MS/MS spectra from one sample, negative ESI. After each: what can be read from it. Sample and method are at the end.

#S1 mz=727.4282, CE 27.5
57.9877 | 22
59.0139 | 349 (C2H3O2-)
61.9882 | 42
71.0138 | 37 (C3H3O2-)
89.0245 | 33 (C3H5O3-)
101.0246 | 49 (C4H5O3-)
113.0245 | 40 (C5H5O3-)
151.1127 | 39 (C10H15O-)
169.1235 | 333 (C10H17O2-)
171.1029 | 799 (C9H15O3-)
172.1066 | 32
231.1240 | 38 (C11H19O5-)
253.0925 | 47 (C9H17O8-)
277.2175 | 298 (C18H29O2-)
335.9784 | 22
472.4845 | 25
709.4246 | 33
727.4282 | 1000 (C38H63O13- (precursor))
ID: Ion C38H63O13-, likely [M-H]- of C38H64O13; structure open. (p = 0.77).

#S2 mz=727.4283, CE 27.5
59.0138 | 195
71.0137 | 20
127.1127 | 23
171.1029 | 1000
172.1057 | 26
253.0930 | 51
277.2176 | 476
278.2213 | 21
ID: Tentative formulas, best first: C38H63O13-, score 0.87. If C38H63O13-: fragment formulas: 277.2176 C18H29O2-, 253.0930 C9H17O8-, 171.1029 C9H15O3-, 59.0138 C2H3O2-.

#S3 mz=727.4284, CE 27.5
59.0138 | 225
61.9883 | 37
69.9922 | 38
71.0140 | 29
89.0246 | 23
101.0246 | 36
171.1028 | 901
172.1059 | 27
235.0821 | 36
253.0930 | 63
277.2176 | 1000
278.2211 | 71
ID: Small ions: 171.1028 C9H15O3-, 59.0138 C2H3O2-. Tentative formulas, best first: C39H59N4O9-, score 0.10.

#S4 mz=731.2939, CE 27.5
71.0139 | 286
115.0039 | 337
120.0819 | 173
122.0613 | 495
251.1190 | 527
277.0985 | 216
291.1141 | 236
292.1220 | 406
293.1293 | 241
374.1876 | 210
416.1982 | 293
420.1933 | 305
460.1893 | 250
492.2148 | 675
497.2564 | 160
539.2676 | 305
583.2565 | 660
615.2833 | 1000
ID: Small ions: 122.0613 C7H8NO-, 120.0819 C8H10N-, 115.0039 C4H3O4-, 71.0139 C3H3O2-. Tentative formulas, best first: C38H43N4O11-, score 0.15.

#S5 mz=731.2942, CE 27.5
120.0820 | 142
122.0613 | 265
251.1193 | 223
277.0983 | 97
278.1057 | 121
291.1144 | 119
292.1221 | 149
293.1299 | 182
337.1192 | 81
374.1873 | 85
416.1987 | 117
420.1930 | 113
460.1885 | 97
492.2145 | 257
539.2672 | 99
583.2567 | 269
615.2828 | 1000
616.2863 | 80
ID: Small ions: 122.0613 C7H8NO-, 120.0820 C8H10N-.

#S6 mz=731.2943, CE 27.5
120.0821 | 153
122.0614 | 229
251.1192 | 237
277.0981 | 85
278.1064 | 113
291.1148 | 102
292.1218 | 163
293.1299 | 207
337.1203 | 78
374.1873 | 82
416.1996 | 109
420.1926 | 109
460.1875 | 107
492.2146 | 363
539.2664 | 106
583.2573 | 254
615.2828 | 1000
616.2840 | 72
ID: Small ions: 122.0614 C7H8NO-, 120.0821 C8H10N-.

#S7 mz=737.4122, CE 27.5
59.0139 | 73 (C2H3O2-)
61.9884 | 92
69.0346 | 41 (C4H5O-)
71.0137 | 38 (C3H3O2-)
88.9880 | 24
89.0244 | 20
101.0245 | 47 (C4H5O3-)
151.1130 | 25
161.0970 | 29
179.1079 | 60 (C11H15O2-)
197.1184 | 820 (C11H17O3-)
198.1218 | 18
241.1088 | 41 (C12H17O5-)
253.0924 | 21
277.2175 | 313 (C18H29O2-)
278.2206 | 27
477.1991 | 31
737.4125 | 1000 (C39H61O13- (precursor))
ID: Best ion formula, uncertain: C39H61O13-. (p = 0.81).

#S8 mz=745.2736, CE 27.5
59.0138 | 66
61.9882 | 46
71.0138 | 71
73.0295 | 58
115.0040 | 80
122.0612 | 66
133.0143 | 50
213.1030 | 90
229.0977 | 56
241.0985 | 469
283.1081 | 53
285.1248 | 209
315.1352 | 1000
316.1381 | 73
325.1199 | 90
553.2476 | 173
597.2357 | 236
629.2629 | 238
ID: Small ions: 122.0612 C7H8NO-, 115.0040 C4H3O4-, 73.0295 C3H5O2-, 71.0138 C3H3O2-, 59.0138 C2H3O2-. Tentative formulas, best first: C39H45N4O7S2-, score 0.09.

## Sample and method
Species named by the depositors: Leonurus japonicus
MS platform: Q Exactive
Title: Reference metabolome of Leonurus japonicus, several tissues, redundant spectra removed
